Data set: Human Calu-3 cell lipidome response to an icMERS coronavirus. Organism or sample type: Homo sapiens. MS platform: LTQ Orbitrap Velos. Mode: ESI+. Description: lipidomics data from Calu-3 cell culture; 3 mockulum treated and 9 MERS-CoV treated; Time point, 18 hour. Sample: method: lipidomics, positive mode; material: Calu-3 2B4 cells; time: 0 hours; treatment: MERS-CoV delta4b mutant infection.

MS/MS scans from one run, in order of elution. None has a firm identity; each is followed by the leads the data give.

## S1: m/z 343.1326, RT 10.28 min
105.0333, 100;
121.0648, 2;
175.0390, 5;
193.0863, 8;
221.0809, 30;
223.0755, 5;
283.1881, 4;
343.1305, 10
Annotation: Candidate ion formulas, none certain: C20H20FO4+ 0.16.

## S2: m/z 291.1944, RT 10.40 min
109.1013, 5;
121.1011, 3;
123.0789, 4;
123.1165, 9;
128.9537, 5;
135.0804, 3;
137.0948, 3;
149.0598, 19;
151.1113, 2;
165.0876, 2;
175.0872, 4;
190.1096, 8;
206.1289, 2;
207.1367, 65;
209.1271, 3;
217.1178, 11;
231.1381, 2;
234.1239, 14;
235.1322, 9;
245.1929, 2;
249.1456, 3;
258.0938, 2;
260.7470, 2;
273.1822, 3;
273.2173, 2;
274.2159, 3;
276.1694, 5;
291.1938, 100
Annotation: Precursor loses C4H8 to 235.1322. Fragments with one fitting formula: 123.1165 C9H15+, 121.1011 C9H13+, 109.1013 C8H13+.

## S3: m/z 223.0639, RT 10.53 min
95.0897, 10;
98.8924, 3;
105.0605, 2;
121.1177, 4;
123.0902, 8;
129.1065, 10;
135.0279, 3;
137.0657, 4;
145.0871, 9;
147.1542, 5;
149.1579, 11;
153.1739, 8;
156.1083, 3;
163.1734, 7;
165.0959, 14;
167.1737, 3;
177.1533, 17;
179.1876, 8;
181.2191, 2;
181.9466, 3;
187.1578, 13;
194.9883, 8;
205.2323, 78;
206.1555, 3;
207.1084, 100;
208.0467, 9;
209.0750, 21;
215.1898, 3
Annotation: Likely siloxane background ion. This scan alone may not settle the call.

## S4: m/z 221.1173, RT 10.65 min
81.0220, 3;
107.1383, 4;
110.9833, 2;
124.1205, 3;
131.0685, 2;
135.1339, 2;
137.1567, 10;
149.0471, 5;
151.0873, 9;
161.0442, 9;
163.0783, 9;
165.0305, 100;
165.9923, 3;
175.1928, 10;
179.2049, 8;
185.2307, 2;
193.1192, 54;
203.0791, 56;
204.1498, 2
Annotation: Ion formula C13H17O3+; adduct and structure open. This scan alone may not settle the call. Much of the strong signal is not assigned to this ion.

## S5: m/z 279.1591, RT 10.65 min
95.0855, 14 = C7H11+;
109.1009, 32 = C8H13+;
111.0806, 11 = C7H11O+;
121.1011, 25 = C9H13+;
123.1169, 19 = C9H15+;
135.1168, 14 = C10H15+;
137.0962, 89 = C9H13O+;
137.1331, 13 = C10H17+;
139.1117, 29 = C9H15O+;
149.0231, 35 = C8H5O3+;
149.0594, 18 = C9H9O2+;
149.1325, 20 = C11H17+;
151.1118, 36 = C10H15O+;
151.1481, 17 = C11H19+;
165.1279, 17 = C11H17O+;
165.1642, 11 = C12H21+;
177.1280, 19 = C12H17O+;
191.1425, 13 = C13H19O+ loss of C3H4O3;
193.1584, 39 = C13H21O+ loss of C3H2O3;
203.1796, 22;
219.1742, 24;
221.1897, 19;
222.1199, 17;
223.0755, 27;
223.1228, 18;
243.2109, 26;
251.0698, 23;
261.2214, 100
Annotation: C16H23O4+; most likely C16H22O4 as [M+H]+. No structure assigned.
Structure candidates for C16H22O4 [M+H]+, most likely first: Dibutyl phthalate, CCCCOC(=O)c1ccccc1C(=O)OCCCC: 11% | Diisobutyl phthalate, CC(C)COC(=O)c1ccccc1C(=O)OCC(C)C: 3% | other: 86%

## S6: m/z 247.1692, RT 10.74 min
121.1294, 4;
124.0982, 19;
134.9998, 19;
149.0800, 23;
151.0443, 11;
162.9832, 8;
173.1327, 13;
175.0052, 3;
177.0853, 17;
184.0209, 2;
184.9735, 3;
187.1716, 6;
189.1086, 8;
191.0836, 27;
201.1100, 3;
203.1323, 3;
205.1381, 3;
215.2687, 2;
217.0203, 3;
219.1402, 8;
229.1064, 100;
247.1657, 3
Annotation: Ion formula C16H23O2+; adduct and structure open. This scan alone may not settle the call. Much of the strong signal is not assigned to this ion.

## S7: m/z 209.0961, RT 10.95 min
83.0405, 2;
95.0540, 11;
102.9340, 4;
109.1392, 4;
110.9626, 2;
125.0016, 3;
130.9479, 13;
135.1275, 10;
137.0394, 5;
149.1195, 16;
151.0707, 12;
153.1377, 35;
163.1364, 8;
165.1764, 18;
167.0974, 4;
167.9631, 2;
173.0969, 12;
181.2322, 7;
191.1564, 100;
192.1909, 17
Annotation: Ion formula C15H13O+; adduct and structure open. This scan alone may not settle the call. Much of the strong signal is not assigned to this ion.

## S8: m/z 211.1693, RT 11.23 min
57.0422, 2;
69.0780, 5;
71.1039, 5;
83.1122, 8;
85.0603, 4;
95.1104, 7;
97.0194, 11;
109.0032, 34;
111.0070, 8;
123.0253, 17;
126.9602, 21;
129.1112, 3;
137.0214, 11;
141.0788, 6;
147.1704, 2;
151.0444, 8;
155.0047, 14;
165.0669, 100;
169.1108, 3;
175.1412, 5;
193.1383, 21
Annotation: Ion formula C13H23O2+; adduct and structure open. This scan alone may not settle the call. Much of the strong signal is not assigned to this ion.

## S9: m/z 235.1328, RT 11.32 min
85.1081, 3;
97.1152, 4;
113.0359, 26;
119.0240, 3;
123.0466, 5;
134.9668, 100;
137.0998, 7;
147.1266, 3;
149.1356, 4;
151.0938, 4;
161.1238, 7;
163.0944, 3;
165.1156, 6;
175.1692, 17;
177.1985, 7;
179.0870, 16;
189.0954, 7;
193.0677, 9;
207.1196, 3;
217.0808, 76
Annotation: Ion formula probably C14H19O3+. Much of the strong signal is not assigned to this ion.

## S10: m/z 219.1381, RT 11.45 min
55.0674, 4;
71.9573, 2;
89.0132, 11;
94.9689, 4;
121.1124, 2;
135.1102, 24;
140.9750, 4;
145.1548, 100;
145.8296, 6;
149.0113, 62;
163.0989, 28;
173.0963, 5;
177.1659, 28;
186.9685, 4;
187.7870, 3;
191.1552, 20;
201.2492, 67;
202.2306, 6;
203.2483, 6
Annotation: Ion formula C14H19O2+; adduct and structure open. This scan alone may not settle the call. Much of the strong signal is not assigned to this ion.

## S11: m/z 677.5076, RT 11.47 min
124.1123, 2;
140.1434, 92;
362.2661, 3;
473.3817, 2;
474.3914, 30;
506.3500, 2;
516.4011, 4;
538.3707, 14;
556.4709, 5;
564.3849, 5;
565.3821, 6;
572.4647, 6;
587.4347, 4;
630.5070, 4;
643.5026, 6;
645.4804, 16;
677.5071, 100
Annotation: Precursor loses CH4O to 645.4804. Fragments with one fitting formula: 140.1434 C9H18N+. Candidate ion formulas, none certain: C37H70N2NaO7+ 0.11.

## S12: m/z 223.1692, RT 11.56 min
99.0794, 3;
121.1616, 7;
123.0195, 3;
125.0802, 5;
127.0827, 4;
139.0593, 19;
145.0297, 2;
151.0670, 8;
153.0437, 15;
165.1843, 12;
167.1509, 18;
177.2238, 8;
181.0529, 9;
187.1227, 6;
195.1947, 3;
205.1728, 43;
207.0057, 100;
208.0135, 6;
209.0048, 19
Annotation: Ion formula C14H23O2+; adduct and structure open. This scan alone may not settle the call. Much of the strong signal is not assigned to this ion.

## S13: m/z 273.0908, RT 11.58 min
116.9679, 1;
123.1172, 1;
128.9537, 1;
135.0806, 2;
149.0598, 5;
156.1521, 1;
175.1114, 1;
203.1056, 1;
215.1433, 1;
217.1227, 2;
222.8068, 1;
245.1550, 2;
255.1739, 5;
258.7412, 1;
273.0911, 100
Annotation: Fragments with one fitting formula: 135.0806 C9H11O+, 123.1172 C9H15+.

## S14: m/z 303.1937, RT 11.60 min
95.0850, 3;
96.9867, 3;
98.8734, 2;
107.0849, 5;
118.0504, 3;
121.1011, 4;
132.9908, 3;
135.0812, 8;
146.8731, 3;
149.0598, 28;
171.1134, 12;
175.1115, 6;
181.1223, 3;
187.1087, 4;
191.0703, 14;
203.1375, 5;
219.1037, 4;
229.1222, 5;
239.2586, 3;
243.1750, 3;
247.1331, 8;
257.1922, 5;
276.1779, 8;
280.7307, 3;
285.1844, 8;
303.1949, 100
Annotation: Precursor loses H2O to 285.1844. Fragments with one fitting formula: 121.1011 C9H13+, 118.0504 C4H8NO3+, 107.0849 C8H11+, 95.0850 C7H11+.

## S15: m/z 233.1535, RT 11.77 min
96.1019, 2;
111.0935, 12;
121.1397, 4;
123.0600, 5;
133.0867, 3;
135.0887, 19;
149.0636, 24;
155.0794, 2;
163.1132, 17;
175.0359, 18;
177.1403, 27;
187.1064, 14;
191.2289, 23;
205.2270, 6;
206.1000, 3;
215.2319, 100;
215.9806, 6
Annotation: Ion formula C15H21O2+; adduct and structure open. This scan alone may not settle the call. Much of the strong signal is not assigned to this ion.

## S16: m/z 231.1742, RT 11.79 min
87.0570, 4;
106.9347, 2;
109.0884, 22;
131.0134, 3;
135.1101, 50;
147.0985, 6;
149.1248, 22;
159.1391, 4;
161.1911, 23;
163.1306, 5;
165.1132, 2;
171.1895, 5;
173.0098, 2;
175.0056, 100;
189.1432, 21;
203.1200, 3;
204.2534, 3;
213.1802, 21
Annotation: Ion formula C16H23O+; adduct and structure open. This scan alone may not settle the call. Much of the strong signal is not assigned to this ion.

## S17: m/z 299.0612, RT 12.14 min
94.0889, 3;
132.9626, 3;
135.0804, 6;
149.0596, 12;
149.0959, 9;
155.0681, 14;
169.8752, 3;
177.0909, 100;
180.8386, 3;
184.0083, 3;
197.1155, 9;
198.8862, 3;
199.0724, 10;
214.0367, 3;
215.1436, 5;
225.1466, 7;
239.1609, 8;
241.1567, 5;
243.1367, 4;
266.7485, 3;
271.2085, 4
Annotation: Candidate ion formulas, none certain: C13H16ClN2O2S+ 0.14.

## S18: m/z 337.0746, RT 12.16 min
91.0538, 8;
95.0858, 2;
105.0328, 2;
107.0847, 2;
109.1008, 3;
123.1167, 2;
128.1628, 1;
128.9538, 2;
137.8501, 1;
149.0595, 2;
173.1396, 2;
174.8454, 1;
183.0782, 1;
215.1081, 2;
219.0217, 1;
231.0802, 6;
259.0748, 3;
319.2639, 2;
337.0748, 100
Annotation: Fragments with one fitting formula: 123.1167 C9H15+, 109.1008 C8H13+, 95.0858 C7H11+, 91.0538 C7H7+.

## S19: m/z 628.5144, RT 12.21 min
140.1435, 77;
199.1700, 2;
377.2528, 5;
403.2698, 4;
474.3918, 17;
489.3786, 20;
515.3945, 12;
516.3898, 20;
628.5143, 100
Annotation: Candidate ion formulas, none certain: C36H70NO7+ 0.86. If C36H70NO7+: fragment formulas: 516.3898 C28H54NO7+, 515.3945 C29H55O7+, 489.3786 C27H53O7+, 403.2698 C21H39O7+, 377.2528 C19H37O7+, 140.1435 C9H18N+.
